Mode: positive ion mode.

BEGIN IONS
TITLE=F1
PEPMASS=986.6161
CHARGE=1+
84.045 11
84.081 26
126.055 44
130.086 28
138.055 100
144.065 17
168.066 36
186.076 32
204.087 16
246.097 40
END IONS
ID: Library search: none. No formula scored well. By mass alone: 144.065 C6H10NO3+, 138.055 C7H8NO2+, 130.086 C6H12NO2+, 126.055 C6H8NO2+, 84.081 C5H10N+, 84.045 C4H6NO+. Commonly read as 84.081 (lysine or pipecolate immonium), though other structures fit. Retention time: 9.8 min.

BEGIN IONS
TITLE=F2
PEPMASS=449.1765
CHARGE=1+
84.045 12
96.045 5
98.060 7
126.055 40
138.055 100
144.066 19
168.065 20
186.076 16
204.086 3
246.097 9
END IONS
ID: Best ion formula, uncertain: C18H29N2O11+. Estimated probability 0.84. Retention time: 9.8 min.
Annotated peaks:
186.076 = C8H12NO4+
168.065 = C8H10NO3+
144.066 = C6H10NO3+
138.055 = C7H8NO2+
126.055 = C6H8NO2+
98.060 = C5H8NO+
96.045 = C5H6NO+
84.045 = C4H6NO+

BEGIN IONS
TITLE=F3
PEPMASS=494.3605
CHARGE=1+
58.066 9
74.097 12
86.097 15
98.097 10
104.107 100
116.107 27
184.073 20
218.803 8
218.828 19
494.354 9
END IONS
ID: Likely the lipid LPC O-17:1 (C25H52NO6P, [M+H]+). Estimated probability 0.87. Retention time: 9.9 min.
Annotated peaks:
184.073 = C5H15NO4P+
116.107 = C6H14NO+
104.107 = C5H14NO+
98.097 = C6H12N+
86.097 = C5H12N+
74.097 = C4H12N+
58.066 = C3H8N+

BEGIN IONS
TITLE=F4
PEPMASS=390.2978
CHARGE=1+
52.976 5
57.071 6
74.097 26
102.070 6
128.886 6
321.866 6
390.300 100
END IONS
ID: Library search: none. No formula scored well. By mass alone: 74.097 C4H12N+, 57.071 C4H9+. Retention time: 9.9 min.

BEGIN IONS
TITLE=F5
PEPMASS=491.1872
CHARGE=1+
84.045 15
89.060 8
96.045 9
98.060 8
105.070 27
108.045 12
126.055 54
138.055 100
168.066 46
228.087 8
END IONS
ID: Best ion formula, uncertain: C20H31N2O12+. Estimated probability 0.81. Retention time: 10.0 min.
Annotated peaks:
228.087 = C10H14NO5+
168.066 = C8H10NO3+
138.055 = C7H8NO2+
126.055 = C6H8NO2+
108.045 = C6H6NO+
105.070 = C8H9+
98.060 = C5H8NO+
96.045 = C5H6NO+
89.060 = C4H9O2+
84.045 = C4H6NO+

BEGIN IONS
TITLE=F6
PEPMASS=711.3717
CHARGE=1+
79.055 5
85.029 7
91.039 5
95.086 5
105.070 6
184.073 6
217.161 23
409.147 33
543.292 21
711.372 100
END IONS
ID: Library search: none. No formula scored well. By mass alone: 105.070 C8H9+, 95.086 C7H11+, 91.039 C3H7O3+, 85.029 C4H5O2+, 79.055 C6H7+. Retention time: 10.2 min.

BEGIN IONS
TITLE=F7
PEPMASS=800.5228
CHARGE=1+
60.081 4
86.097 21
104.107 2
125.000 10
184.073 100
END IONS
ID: Best ion formula, uncertain: C44H76NNaO8P+. Class: Glycerophospholipids. Estimated probability 0.81. Retention time: 10.2 min.
Annotated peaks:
86.097 = C5H12N+

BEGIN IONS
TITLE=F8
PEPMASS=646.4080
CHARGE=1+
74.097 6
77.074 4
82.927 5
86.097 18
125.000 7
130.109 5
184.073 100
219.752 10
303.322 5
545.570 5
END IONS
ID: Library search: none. Tentative formulas, best first: C33H61NO9P+ (score 0.41, explains 60%). By mass alone: 86.097 C5H12N+, 74.097 C4H12N+. Retention time: 10.2 min.

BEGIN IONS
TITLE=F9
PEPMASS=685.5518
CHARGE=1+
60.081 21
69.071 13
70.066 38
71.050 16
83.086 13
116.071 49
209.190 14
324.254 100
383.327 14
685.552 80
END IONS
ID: Best ion formula, uncertain: C42H73N2O5+. Estimated probability 0.73. Retention time: 10.3 min.
Possible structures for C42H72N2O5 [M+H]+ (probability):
CCC=CCC=CCC=CCC=CCC=CCCCCCCCC(=O)OC(CCCCCC)CCCCCC(=O)NC(CCCN)C(=O)O 0.19
CCC=CCC=CCC=CCC=CCC=CCCCC(=O)OC(CCCCCCCC)CCCCCCCC(=O)NC(CCCN)C(=O)O 0.11
CCC=CCC=CCC=CCC=CCC=CCCCCCC(=O)OC(CCCCCCC)CCCCCCC(=O)NC(CCCN)C(=O)O 0.09
CCC=CCC=CCC=CCC=CCC=CCCCCCCCCCC(=O)OC(CCCC)CCCCCC(=O)NC(CCCN)C(=O)O 0.09
CCC=CCC=CCC=CCC=CCC=CCC(=O)OC(CCCCCCCCCC)CCCCCCCC(=O)NC(CCCN)C(=O)O 0.03
something else 0.49
Annotated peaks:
685.552 = C42H73N2O5+ precursor
383.327 = C22H43N2O3+
324.254 = C19H34NO3+
209.190 = C14H25O+
116.071 = C5H10NO2+
83.086 = C6H11+
71.050 = C4H7O+
70.066 = C4H8N+
69.071 = C5H9+
60.081 = C3H10N+

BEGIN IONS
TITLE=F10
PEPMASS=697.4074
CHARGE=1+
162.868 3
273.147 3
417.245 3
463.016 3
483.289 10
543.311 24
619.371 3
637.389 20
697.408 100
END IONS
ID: Best ion formula, uncertain: C42H58NaO7+. Estimated probability 0.65. Retention time: 10.5 min.
Annotated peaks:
697.408 = C42H58NaO7+ precursor
637.389 = C40H54NaO5+ loss of C2H4O2
483.289 = C31H40NaO3+
417.245 = C28H33O3+
273.147 = C15H22NaO3+

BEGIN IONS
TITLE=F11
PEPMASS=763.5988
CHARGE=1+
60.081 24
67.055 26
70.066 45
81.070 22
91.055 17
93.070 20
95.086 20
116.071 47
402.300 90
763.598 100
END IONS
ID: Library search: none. No formula scored well. By mass alone: 116.071 C5H10NO2+, 95.086 C7H11+, 93.070 C7H9+, 91.055 C7H7+, 81.070 C6H9+, 70.066 C4H8N+, 67.055 C5H7+, 60.081 C3H10N+. Commonly read as 91.055 (benzyl or tropylium), 70.066 (proline immonium), though other structures fit. Retention time: 10.5 min.

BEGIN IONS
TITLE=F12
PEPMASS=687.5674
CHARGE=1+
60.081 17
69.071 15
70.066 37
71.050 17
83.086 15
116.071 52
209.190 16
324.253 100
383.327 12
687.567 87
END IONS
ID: Best ion formula, uncertain: C42H75N2O5+. Class: Carboxylic acids and derivatives. Estimated probability 0.53. Retention time: 10.5 min.
Annotated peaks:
687.567 = C42H75N2O5+ precursor
383.327 = C22H43N2O3+
324.253 = C19H34NO3+
209.190 = C14H25O+
116.071 = C5H10NO2+
83.086 = C6H11+
71.050 = C4H7O+
70.066 = C4H8N+
69.071 = C5H9+
60.081 = C3H10N+

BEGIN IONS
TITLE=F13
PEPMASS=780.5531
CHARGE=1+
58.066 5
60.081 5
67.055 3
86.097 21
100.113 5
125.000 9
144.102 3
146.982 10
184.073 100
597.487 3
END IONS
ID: Tentatively the lipid PC 36:5 (C44H78NO8P, [M+H]+). Estimated probability 0.67. Retention time: 10.6 min.
Annotated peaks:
184.073 = C5H15NO4P+
125.000 = C2H6O4P+
100.113 = C6H14N+
86.097 = C5H12N+
60.081 = C3H10N+
58.066 = C3H8N+

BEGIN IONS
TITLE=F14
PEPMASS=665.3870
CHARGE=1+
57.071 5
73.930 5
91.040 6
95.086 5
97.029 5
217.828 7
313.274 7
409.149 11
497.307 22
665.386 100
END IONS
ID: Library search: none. No formula scored well. By mass alone: 97.029 C5H5O2+, 95.086 C7H11+, 91.040 C3H7O3+, 57.071 C4H9+. Retention time: 10.6 min.

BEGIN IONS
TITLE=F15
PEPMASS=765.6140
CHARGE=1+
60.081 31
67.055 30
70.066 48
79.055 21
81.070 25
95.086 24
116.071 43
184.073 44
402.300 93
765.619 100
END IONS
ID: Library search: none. No formula scored well. By mass alone: 116.071 C5H10NO2+, 95.086 C7H11+, 81.070 C6H9+, 79.055 C6H7+, 70.066 C4H8N+, 67.055 C5H7+, 60.081 C3H10N+. Commonly read as 70.066 (proline immonium), though other structures fit. Retention time: 10.7 min.

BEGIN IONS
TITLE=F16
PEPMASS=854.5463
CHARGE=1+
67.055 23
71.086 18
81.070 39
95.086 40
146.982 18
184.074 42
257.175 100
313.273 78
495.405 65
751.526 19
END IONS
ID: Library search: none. No formula scored well. By mass alone: 95.086 C7H11+, 81.070 C6H9+, 71.086 C5H11+, 67.055 C5H7+. Retention time: 10.7 min.

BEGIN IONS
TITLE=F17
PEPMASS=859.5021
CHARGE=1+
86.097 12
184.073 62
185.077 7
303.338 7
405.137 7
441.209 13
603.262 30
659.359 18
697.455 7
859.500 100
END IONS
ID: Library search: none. No formula scored well. By mass alone: 86.097 C5H12N+. Retention time: 10.7 min.

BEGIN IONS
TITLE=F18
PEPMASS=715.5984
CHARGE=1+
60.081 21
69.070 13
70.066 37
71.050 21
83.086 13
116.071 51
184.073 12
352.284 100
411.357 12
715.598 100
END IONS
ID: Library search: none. No formula scored well. By mass alone: 116.071 C5H10NO2+, 83.086 C6H11+, 71.050 C4H7O+, 70.066 C4H8N+, 69.070 C5H9+, 60.081 C3H10N+. Commonly read as 70.066 (proline immonium), though other structures fit. Retention time: 10.8 min.

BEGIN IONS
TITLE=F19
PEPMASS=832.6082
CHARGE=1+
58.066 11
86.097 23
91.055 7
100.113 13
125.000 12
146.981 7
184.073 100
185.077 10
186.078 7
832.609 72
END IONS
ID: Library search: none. No formula scored well. By mass alone: 100.113 C6H14N+, 91.055 C7H7+, 86.097 C5H12N+, 58.066 C3H8N+. Retention time: 10.8 min.

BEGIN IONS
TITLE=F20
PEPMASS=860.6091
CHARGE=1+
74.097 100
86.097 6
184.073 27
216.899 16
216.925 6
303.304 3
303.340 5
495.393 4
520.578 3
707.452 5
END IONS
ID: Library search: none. No formula scored well. By mass alone: 86.097 C5H12N+, 74.097 C4H12N+. Retention time: 11.0 min.

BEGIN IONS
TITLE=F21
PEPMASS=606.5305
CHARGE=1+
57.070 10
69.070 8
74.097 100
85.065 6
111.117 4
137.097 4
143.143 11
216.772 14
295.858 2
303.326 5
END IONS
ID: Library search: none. Tentative formulas, best first: C34H72NO7+ (score 0.88, explains 72%). Assuming C34H72NO7+: fragments: 143.143 C9H19O+, 111.117 C8H15+, 85.065 C5H9O+, 69.070 C5H9+, 57.070 C4H9+. Retention time: 11.1 min.

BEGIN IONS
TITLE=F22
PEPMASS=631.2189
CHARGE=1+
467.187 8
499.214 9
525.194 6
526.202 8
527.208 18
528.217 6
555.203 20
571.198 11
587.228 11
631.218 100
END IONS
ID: C36H31N4O7+; most likely C36H30N4O7 as [M+H]+. No structure assigned. Class: Tetrapyrroles and derivatives. Estimated probability 0.92. Retention time: 11.1 min.
Possible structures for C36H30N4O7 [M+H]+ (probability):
C=CC1=C(C(=O)OC)c2cc3[nH]c(cc4nc(c5c6[nH]c(cc1n2)c(C)c6C(=O)C5C(=O)OC)C(C=CC(=O)O)=C4C)c(C)c3C=C 0.24
C=CC1=C(C(=O)OC)c2cc3[nH]c(cc4nc(c5c6[nH]c(cc1n2)c(C)c6C(=O)C5C(=O)O)C(C=CC(=O)OC)=C4C)c(C)c3C=C (in silico) 0.09
C=CC1=C(C)C2=CC3=NC(=C4C5=NC(=C(C)C5=C(O)C4C(=O)OC)C=c4[nH]c(c(CC(=O)O)c4C=C)=CC1=N2)C(C=CC(=O)O)=C3C 0.04
something else 0.63
Annotated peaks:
631.218 = C36H31N4O7+ precursor
571.198 = C34H27N4O5+ loss of C2H4O2
525.194 = C33H25N4O3+

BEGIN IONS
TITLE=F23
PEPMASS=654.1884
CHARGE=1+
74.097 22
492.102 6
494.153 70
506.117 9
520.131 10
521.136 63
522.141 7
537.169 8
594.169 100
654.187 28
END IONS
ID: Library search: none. No formula scored well. Mass differences fit C2H4O2 to 594.169. By mass alone: 74.097 C4H12N+. Retention time: 11.1 min.

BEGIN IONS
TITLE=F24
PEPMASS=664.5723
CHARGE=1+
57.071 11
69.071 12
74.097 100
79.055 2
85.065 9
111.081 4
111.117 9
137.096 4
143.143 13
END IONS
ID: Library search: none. Tentative formulas, best first: C37H78NO8+ (score 0.82, explains 94%). Assuming C37H78NO8+: fragments: 143.143 C9H19O+, 137.096 C9H13O+, 111.117 C8H15+, 85.065 C5H9O+, 69.071 C5H9+, 57.071 C4H9+. Retention time: 11.1 min.

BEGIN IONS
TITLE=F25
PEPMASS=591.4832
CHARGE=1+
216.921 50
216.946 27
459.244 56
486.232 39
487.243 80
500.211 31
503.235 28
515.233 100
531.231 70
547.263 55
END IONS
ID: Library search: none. No formula scored well. Retention time: 11.2 min.

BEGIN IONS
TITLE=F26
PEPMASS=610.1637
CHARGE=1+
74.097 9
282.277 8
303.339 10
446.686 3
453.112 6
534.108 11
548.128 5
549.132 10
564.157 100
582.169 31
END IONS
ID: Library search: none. No formula scored well. Mass differences fit CO to 582.169. By mass alone: 74.097 C4H12N+. Retention time: 11.2 min.

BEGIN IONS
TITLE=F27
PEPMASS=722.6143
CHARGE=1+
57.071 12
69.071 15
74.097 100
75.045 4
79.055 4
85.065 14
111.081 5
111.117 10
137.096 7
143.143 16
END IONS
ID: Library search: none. Tentative formulas, best first: C40H84NO9+ (score 0.50, explains 91%). By mass alone: 143.143 C9H19O+, 137.096 C9H13O+, 111.117 C8H15+, 111.081 C7H11O+, 85.065 C5H9O+, 74.097 C4H12N+, 69.071 C5H9+. Retention time: 11.2 min.

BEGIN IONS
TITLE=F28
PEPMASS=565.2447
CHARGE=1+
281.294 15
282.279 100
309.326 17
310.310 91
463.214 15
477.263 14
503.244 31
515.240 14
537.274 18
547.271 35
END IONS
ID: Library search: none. No formula scored well. Retention time: 11.2 min.

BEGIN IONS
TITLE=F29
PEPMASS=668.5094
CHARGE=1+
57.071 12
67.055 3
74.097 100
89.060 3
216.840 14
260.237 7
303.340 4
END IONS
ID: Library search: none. Tentative formulas, best first: C38H70NO8+ (score 0.73, explains 56%). The first would be C38H69NO8 as [M+H]+. Assuming C38H70NO8+: assigned ions: 260.237 C18H30N+, 74.097 C4H12N+, 57.071 C4H9+. Retention time: 11.3 min.

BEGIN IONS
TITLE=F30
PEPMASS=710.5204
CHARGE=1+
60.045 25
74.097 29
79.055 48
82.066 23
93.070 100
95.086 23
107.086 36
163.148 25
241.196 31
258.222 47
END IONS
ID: Tentatively the lipid HexCer 34:4;O3 (C40H71NO9, [M+H]+). Estimated probability 0.66. Retention time: 11.4 min.
Annotated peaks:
258.222 = C18H28N+
241.196 = C18H25+
163.148 = C12H19+
107.086 = C8H11+
95.086 = C7H11+
93.070 = C7H9+
82.066 = C5H8N+
79.055 = C6H7+
74.097 = C4H12N+
60.045 = C2H6NO+

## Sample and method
Source given for the study: environmental samples
Instrument: Q Exactive HF
Preparation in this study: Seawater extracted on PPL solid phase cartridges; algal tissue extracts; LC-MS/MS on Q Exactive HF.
Run details: material: algal tissue extract; setting: kelp forest site 1
Project: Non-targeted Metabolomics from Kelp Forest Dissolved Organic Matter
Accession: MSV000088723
